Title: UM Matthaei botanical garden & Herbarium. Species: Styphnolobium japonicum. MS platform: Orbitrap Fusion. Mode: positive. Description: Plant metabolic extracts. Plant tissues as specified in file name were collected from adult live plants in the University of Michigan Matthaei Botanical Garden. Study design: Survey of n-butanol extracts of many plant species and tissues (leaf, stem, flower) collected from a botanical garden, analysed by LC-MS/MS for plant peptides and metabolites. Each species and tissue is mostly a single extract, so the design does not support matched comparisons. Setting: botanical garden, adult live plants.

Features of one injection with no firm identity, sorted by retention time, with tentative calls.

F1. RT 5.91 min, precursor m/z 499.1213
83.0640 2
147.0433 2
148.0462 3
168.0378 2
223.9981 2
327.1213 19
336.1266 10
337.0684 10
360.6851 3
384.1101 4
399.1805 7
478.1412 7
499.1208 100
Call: Ion formula C23H24NaO11+; adduct and structure open. This scan alone may not settle the call.

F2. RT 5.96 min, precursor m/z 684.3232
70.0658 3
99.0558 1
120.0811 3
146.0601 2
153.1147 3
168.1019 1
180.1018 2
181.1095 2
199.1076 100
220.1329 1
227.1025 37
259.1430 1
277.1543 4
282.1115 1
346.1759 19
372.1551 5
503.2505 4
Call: Tentative composition C34H46N5O10+. Estimated probability 0.51.
Assigned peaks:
- 372.1551: C19H22N3O5+
- 346.1759: C18H24N3O4+
- 227.1025: C10H15N2O4+
- 199.1076: C9H15N2O3+

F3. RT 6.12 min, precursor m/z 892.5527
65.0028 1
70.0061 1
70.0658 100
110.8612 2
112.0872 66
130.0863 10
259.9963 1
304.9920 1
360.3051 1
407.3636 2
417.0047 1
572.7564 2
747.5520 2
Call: Low-mass fragments fit 130.0863 C6H12NO2+, 112.0872 C5H10N3+, 70.0658 C4H8N+.

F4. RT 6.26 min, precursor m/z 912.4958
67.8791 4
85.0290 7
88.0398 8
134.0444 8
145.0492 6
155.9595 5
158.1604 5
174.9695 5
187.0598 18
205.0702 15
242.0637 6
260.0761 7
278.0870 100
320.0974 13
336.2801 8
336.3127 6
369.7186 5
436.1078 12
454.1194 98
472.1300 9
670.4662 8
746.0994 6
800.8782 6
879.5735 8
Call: Tentative composition C46H74NO17+. Estimated probability 0.64.
Assigned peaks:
- 472.1300: C16H26NO15+
- 454.1194: C16H24NO14+
- 320.0974: C12H18NO9+
- 278.0870: C10H16NO8+
- 260.0761: C10H14NO7+
- 205.0702: C8H13O6+
- 187.0598: C8H11O5+
- 145.0492: C6H9O4+
- 85.0290: C4H5O2+

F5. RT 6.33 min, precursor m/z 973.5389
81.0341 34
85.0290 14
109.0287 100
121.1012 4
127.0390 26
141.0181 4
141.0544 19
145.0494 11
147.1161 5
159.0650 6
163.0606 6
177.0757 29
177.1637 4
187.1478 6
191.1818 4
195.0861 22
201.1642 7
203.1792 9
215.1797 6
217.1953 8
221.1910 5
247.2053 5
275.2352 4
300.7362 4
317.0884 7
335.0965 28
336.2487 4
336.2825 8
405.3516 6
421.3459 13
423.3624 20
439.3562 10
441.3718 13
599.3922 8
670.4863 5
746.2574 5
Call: Tentative composition C49H81O19+. Estimated probability 0.51.
Assigned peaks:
- 423.3624: C30H47O+
- 421.3459: C30H45O+
- 405.3516: C30H45+
- 317.0884: C13H17O9+
- 247.2053: C17H27O+
- 221.1910: C15H25O+
- 217.1953: C16H25+
- 215.1797: C16H23+
- 203.1792: C15H23+
- 201.1642: C15H21+
- 195.0861: C7H15O6+
- 187.1478: C14H19+
- 177.1637: C13H21+
- 177.0757: C7H13O5+
- 163.0606: C6H11O5+
- 159.0650: C7H11O4+
- 145.0494: C6H9O4+
- 141.0544: C7H9O3+
- 141.0181: C6H5O4+
- 127.0390: C6H7O3+
- 109.0287: C6H5O2+
- 85.0290: C4H5O2+
- 81.0341: C5H5O+

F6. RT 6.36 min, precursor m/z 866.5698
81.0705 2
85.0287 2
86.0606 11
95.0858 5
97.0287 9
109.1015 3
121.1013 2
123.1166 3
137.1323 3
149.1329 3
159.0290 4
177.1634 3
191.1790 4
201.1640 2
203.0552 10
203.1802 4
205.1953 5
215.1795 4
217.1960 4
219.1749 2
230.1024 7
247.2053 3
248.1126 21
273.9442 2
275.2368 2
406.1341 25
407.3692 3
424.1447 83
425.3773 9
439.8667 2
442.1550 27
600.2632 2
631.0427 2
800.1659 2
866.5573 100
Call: Low-mass fragments fit 97.0287 C5H5O2+, 95.0858 C7H11+, 86.0606 C4H8NO+.

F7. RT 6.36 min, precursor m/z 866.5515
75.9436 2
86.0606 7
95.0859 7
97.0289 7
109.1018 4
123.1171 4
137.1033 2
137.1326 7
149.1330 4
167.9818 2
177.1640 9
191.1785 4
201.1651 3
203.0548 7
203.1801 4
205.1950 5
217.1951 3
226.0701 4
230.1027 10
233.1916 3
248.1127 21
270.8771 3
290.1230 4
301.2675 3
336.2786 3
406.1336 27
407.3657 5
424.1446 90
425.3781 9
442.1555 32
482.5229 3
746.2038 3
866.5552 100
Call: Low-mass fragments fit 137.1326 C10H17+, 97.0289 C5H5O2+, 95.0859 C7H11+, 86.0606 C4H8NO+.

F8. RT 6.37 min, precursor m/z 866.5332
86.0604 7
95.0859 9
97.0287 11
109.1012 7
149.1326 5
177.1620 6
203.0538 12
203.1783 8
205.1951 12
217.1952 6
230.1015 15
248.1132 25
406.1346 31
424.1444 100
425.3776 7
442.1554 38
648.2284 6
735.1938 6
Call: Low-mass fragments fit 109.1012 C8H13+, 97.0287 C5H5O2+, 95.0859 C7H11+, 86.0604 C4H8NO+.

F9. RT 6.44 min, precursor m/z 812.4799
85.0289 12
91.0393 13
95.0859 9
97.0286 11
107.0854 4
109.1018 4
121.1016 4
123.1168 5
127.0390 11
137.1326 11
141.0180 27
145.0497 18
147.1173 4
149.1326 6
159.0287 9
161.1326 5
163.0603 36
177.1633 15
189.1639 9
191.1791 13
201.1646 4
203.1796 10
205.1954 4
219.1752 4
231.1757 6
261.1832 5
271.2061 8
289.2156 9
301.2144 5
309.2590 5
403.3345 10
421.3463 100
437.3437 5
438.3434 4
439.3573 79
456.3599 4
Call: Tentatively CC1(C)CCC2(C(=O)O)CCC3(C)C(=CCC4C5(C)CCC(OC6OC(CO)C(O)C(O)C6OC6OC(C(=O)O)C(O)C(O)C6O)C(C)(C)C5CCC43C)C2C1 or a related isomer (C42H66O14, [M+NH4]+). Likely class: Prenol lipids. Estimated probability 0.52.
Assigned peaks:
- 439.3573: C30H47O2+
- 437.3437: C30H45O2+
- 421.3463: C30H45O+
- 309.2590: C23H33+
- 271.2061: C19H27O+
- 231.1757: C16H23O+
- 203.1796: C15H23+
- 201.1646: C15H21+
- 191.1791: C14H23+
- 189.1639: C14H21+
- 177.1633: C13H21+
- 163.0603: C6H11O5+
- 161.1326: C12H17+
- 159.0287: C6H7O5+
- 149.1326: C11H17+
- 145.0497: C6H9O4+
- 141.0180: C6H5O4+
- 137.1326: C10H17+
- 127.0390: C6H7O3+
- 123.1168: C9H15+
- 121.1016: C9H13+
- 109.1018: C8H13+
- 107.0854: C8H11+
- 97.0286: C5H5O2+
- 95.0859: C7H11+
- 91.0393: C3H7O3+
- 85.0289: C4H5O2+

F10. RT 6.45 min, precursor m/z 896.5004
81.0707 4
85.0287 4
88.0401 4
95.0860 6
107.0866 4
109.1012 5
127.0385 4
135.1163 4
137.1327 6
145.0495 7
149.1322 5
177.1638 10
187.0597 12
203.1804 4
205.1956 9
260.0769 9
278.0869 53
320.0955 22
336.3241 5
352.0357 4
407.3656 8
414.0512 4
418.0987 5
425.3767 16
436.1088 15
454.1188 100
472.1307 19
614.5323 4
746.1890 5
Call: Tentative composition C46H74NO16+. Estimated probability 0.60.
Assigned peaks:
- 472.1307: C16H26NO15+
- 454.1188: C16H24NO14+
- 436.1088: C16H22NO13+
- 418.0987: C16H20NO12+
- 352.0357: C7H14NO15+
- 278.0869: C10H16NO8+
- 260.0769: C10H14NO7+
- 205.1956: C15H25+
- 203.1804: C15H23+
- 187.0597: C8H11O5+
- 177.1638: C13H21+
- 149.1322: C11H17+
- 145.0495: C6H9O4+
- 137.1327: C10H17+
- 135.1163: C10H15+
- 127.0385: C6H7O3+
- 109.1012: C8H13+
- 95.0860: C7H11+

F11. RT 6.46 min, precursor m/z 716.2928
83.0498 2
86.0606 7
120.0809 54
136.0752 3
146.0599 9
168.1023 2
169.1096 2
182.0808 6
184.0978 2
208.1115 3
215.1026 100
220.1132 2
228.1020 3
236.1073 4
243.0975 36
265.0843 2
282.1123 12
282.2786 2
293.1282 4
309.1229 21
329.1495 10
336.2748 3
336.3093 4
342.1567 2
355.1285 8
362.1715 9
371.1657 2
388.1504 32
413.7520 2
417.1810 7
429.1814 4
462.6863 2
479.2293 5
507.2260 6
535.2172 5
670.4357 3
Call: Low-mass fragments fit 120.0809 C8H10N+, 86.0606 C4H8NO+.

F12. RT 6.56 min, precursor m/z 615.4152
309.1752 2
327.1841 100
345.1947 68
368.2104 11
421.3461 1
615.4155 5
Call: Tentative formulas, best first: C39H55N2O4+ (score 0.30, explains 94%).

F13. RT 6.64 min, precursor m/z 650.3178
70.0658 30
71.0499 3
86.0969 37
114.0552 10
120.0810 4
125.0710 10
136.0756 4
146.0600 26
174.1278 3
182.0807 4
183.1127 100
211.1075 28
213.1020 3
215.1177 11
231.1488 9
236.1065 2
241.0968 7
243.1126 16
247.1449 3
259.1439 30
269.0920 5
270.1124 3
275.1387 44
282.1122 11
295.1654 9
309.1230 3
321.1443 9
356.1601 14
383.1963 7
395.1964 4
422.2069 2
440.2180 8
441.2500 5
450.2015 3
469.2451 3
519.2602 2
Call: C34H44N5O8+; most likely C34H43N5O8 as [M+H]+. No structure assigned. Estimated probability 0.85.
Assigned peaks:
- 440.2180: C24H30N3O5+
- 356.1601: C19H22N3O4+
- 321.1443: C16H21N2O5+
- 295.1654: C15H23N2O4+
- 269.0920: C15H13N2O3+
- 259.1439: C15H19N2O2+
- 243.1126: C14H15N2O2+
- 231.1488: C14H19N2O+
- 215.1177: C13H15N2O+
- 211.1075: C10H15N2O3+
- 183.1127: C9H15N2O2+
- 146.0600: C9H8NO+
- 136.0756: C8H10NO+
- 125.0710: C6H9N2O+
- 120.0810: C8H10N+
- 114.0552: C5H8NO2+
- 86.0969: C5H12N+
- 70.0658: C4H8N+

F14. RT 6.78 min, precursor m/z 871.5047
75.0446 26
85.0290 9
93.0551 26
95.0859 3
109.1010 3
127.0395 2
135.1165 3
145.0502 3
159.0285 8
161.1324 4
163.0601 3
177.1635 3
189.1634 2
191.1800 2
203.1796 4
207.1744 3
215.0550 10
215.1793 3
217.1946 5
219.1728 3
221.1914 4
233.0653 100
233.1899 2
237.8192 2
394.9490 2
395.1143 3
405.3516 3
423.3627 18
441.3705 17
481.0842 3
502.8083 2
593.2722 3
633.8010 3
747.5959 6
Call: Tentative composition C45H75O16+. Estimated probability 0.84.
Assigned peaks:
- 423.3627: C30H47O+
- 233.0653: C9H13O7+
- 221.1914: C15H25O+
- 217.1946: C16H25+
- 215.0550: C9H11O6+
- 203.1796: C15H23+
- 159.0285: C6H7O5+
- 93.0551: C3H9O3+
- 85.0290: C4H5O2+
- 75.0446: C3H7O2+

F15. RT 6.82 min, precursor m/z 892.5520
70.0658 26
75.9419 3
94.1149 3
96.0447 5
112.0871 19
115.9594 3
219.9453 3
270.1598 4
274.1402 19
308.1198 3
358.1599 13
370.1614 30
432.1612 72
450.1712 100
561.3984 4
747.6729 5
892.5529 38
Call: Low-mass fragments fit 112.0871 C5H10N3+, 70.0658 C4H8N+.
